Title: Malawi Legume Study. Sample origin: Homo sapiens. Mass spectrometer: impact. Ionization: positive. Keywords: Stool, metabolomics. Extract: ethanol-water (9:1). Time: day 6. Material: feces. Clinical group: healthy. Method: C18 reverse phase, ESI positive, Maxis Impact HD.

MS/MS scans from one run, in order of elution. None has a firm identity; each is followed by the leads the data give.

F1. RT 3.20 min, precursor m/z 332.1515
strong (>30%): 149.058 [C9H9O2+ (*CCOC(=O)c1ccccc1)] 255.119 301.119
medium (5-30%): 84.966 105.033 [C7H5O+ benzoyl] 127.109 129.068 132.056 147.036 149.028 150.066 162.012 172.955 205.018 209.102 215.915 222.896 227.084 240.084 242.106 248.073 260.079 302.097 302.133 303.970 306.944 330.189
weak (<5%): 178.967
-> [M+NH4]+ of C18H18O5, probably Diethylene glycol dibenzoate, O=C(OCCOCCOC(=O)c1ccccc1)c1ccccc1. This scan alone may not settle the call. Confidence 0.78.
Structure candidates for C18H18O5 [M+NH4]+, most likely first: Diethylene glycol dibenzoate, O=C(OCCOCCOC(=O)c1ccccc1)c1ccccc1 0.78; other 0.22

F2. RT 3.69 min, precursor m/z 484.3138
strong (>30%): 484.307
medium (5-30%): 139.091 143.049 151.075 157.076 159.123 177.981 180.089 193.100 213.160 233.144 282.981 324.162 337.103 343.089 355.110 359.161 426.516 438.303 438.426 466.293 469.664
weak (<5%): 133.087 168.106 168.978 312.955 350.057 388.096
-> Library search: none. No formula scored well. Small ions: 159.123 C6H15N4O+, 157.076 C10H9N2+.

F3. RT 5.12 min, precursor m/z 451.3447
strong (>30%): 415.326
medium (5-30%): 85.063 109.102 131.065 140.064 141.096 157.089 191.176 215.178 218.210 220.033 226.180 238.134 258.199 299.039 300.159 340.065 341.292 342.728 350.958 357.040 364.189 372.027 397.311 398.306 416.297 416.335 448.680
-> Composition C27H47O5+; not identified further. This scan alone may not settle the call.

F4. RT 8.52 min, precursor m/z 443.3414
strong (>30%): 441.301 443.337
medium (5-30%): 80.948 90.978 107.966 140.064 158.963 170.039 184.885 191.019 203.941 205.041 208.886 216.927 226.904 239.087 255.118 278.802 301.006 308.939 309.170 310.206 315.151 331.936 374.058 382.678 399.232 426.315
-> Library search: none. No formula scored well. Mass differences fit NH3 to 426.315.
